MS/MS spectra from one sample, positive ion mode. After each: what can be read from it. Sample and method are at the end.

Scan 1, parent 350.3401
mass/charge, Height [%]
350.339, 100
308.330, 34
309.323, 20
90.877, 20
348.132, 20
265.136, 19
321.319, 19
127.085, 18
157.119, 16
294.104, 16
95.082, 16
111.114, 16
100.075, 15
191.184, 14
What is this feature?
Mass differences fit C2H2O to 308.330. Retention time: 8.4 min.

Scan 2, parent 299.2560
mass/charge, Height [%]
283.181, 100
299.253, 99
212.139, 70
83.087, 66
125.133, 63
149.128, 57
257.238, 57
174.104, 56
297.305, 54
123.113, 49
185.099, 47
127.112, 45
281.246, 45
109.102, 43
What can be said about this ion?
Mass differences fit H2O to 281.246. Low-mass fragments fit 83.087 C6H11+. Retention time: 6.8 min.

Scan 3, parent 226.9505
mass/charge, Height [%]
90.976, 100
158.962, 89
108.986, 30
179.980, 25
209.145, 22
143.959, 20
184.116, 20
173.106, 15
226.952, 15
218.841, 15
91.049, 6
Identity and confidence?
Likely salt cluster ion: C3HO4F3Na3+. A better scan would help confirm this. (p = 0.92). Retention time: 9.8 min.

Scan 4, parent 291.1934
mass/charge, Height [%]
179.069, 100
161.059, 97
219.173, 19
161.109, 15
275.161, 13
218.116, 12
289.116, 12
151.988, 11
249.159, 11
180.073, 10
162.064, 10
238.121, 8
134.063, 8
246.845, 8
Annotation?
Unassigned. Retention time: 6.0 min.

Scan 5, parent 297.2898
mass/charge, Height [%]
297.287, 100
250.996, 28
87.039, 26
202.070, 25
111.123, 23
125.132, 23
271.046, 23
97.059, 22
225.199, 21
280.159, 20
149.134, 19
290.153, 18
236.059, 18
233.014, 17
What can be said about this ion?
Low-mass fragments fit 125.132 C9H17+. Retention time: 5.8 min.

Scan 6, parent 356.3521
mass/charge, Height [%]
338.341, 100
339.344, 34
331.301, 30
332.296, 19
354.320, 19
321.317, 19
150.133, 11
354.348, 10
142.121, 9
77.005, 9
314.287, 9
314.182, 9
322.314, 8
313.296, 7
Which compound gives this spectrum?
Best ion formula, uncertain: C22H46NO2+. (p = 0.83). Retention time: 7.3 min.
Annotated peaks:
  m/z 321.317 C22H41O+ (loss of H2O + NH3)
  m/z 322.314 C21H40NO+ (loss of CH6O)
  m/z 338.341 C22H44NO+ (loss of H2O)

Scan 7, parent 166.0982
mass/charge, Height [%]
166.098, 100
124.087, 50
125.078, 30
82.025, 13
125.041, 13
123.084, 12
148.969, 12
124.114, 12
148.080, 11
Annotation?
Best ion formula, uncertain: C8H12N3O+. A better scan would help confirm this. Retention time: 7.8 min.

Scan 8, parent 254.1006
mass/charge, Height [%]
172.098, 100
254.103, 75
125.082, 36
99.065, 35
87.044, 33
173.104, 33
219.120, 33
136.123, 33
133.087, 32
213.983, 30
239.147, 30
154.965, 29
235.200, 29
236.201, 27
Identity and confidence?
[M+Na]+ of C10H17NO5; best candidate, uncertain: 2-[acetyl(2-acetyloxyethyl)amino]ethyl acetate, CC(=O)OCCN(CCOC(C)=O)C(C)=O. Retention time: 6.3 min.

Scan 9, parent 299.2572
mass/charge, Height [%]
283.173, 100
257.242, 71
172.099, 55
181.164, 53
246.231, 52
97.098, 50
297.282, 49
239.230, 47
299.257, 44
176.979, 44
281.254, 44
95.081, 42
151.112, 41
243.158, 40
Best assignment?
Ion formula C18H35O3+; adduct and structure open. A better scan would help confirm this. Much of the strong signal is not assigned to this ion. Retention time: 6.9 min.

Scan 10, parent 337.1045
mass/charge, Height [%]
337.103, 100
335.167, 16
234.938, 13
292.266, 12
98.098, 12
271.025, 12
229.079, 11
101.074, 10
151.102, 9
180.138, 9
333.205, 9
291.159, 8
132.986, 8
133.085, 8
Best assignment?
Low-mass fragments fit 98.098 C6H12N+. Retention time: 6.6 min.

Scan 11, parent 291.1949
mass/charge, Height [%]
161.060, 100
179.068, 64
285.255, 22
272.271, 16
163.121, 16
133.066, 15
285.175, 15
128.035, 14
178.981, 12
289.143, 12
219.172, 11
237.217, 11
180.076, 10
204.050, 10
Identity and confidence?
Tentatively Octinoxate, CCCCC(CC)COC(=O)C=Cc1ccc(OC)cc1 or a related isomer (C18H26O3, [M+H]+). Much of the strong signal is not assigned to this ion. Retention time: 6.0 min.

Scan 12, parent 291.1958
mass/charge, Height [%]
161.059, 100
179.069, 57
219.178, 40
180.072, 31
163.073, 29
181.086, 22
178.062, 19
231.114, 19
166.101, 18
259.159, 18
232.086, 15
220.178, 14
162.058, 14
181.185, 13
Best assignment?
Tentatively Octinoxate, CCCCC(CC)COC(=O)C=Cc1ccc(OC)cc1 or a related isomer (C18H26O3, [M+H]+). Retention time: 8.1 min.

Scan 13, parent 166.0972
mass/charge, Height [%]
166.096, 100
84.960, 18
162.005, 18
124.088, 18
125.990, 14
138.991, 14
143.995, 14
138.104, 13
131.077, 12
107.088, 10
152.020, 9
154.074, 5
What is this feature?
Best ion formula, uncertain: C8H12N3O+. A better scan would help confirm this. Retention time: 5.8 min.

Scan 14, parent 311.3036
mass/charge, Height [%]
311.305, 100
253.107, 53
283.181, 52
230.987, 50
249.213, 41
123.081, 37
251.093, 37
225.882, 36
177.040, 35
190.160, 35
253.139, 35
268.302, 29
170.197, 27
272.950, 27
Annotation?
Best ion formula, uncertain: C19H39N2O+. A better scan would help confirm this. Much of the strong signal is not assigned to this ion. Retention time: 6.0 min.

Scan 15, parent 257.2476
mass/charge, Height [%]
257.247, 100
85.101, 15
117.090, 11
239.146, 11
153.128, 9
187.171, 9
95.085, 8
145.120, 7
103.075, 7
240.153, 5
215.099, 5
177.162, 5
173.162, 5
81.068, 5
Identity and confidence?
Ion formula C16H33O2+; adduct and structure open. Retention time: 7.9 min.

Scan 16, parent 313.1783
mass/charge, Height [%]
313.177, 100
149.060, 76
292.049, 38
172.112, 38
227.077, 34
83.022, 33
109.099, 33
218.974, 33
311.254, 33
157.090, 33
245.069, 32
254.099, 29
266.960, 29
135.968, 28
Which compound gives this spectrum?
Best ion formula, uncertain: C18H26NaO3+. Another ion of the same compound would help confirm this. Much of the strong signal is not assigned to this ion. Retention time: 5.8 min.

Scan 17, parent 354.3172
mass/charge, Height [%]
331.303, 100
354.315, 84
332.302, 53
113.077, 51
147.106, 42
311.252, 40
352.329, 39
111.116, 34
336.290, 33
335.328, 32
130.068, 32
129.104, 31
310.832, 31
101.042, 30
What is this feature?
Low-mass fragments fit 129.104 C6H13N2O+, 111.116 C8H15+. Retention time: 7.8 min.

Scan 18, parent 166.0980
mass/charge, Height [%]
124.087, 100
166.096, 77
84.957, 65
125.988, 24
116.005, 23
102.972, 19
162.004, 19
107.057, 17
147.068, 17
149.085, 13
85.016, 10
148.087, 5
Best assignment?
Best ion formula, uncertain: C8H12N3O+. A better scan would help confirm this. Much of the strong signal is not assigned to this ion. Retention time: 5.6 min.

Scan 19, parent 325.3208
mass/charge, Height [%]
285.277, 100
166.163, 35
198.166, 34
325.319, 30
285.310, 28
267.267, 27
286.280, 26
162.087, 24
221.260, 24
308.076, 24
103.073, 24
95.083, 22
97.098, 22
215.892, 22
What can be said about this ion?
No annotation. Retention time: 7.7 min.

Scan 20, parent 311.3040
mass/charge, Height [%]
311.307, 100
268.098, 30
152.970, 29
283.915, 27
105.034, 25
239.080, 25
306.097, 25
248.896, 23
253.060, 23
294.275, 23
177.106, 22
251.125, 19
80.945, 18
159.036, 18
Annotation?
Best ion formula, uncertain: C19H39N2O+. A better scan would help confirm this. Much of the strong signal is not assigned to this ion. Retention time: 5.9 min.

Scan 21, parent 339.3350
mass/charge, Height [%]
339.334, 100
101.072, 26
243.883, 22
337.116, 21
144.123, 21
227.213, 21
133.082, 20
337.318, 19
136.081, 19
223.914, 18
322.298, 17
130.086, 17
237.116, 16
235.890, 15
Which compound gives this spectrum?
Low-mass fragments fit 101.072 C4H9N2O+. Retention time: 6.2 min.

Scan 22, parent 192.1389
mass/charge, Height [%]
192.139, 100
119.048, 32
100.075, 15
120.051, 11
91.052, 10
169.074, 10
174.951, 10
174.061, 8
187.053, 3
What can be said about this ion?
Ion formula C12H18NO+; adduct and structure open. A better scan would help confirm this. Retention time: 7.7 min.

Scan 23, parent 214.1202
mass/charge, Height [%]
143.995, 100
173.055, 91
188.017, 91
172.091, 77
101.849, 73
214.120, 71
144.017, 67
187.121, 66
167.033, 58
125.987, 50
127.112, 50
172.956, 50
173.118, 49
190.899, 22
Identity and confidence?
Best ion formula, uncertain: C12H17NNaO+. Another ion of the same compound would help confirm this. Much of the strong signal is not assigned to this ion. Retention time: 5.6 min.

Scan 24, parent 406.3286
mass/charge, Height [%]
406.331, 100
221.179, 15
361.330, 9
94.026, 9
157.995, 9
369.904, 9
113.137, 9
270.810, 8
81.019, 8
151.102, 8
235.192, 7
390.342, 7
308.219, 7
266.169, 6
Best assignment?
Best ion formula, uncertain: C23H45NNaO3+. Another ion of the same compound would help confirm this. Retention time: 7.9 min.

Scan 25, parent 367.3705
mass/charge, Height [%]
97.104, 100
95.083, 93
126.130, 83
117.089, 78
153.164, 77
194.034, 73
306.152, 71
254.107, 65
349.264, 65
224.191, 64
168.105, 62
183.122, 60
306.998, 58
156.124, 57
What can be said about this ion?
Low-mass fragments fit 153.164 C11H21+. Retention time: 6.6 min.

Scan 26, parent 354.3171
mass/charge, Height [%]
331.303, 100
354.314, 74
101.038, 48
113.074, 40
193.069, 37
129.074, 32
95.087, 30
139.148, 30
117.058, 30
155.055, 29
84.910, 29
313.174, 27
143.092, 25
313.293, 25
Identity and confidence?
Low-mass fragments fit 143.092 C5H11N4O+, 139.148 C10H19+, 95.087 C7H11+. Retention time: 7.0 min.

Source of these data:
Organism or sample type: Pan troglodytes
Acquired on: maXis
Preparation in this study: Skin swabs extracted; C18 reversed-phase LC-MS/MS, positive mode, maXis qTOF.
Material: skin swab
Method: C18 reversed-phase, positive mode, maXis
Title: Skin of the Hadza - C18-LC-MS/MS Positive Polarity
Tags: food, honey, plants, environment
Repository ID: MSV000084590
